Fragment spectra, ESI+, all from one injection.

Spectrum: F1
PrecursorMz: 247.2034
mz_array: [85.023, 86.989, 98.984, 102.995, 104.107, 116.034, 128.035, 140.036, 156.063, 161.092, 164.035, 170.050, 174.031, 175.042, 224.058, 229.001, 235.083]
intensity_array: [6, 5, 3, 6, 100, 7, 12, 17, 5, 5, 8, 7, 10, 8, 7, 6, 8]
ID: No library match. No formula scored well. Retention 0.3 min.

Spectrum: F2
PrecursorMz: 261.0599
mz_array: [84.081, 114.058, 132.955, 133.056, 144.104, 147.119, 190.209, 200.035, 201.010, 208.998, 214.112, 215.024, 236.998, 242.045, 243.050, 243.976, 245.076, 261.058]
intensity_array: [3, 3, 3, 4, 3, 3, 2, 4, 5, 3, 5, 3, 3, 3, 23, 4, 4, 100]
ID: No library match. No formula scored well. Neutral losses: H2O to 243.050. Retention 0.3 min.

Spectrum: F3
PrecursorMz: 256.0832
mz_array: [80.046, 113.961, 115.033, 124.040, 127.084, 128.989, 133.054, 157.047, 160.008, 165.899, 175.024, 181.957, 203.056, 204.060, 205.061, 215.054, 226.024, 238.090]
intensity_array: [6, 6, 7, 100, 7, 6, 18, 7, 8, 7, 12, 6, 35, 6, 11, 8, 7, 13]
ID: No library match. No formula scored well. Neutral losses: C5H8O4 to 124.040. Retention 0.3 min.

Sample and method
Species: Citrus medica
MS platform: maXis 4G
Extract: ethanol
Strain: Citron
Material: leaf
Title: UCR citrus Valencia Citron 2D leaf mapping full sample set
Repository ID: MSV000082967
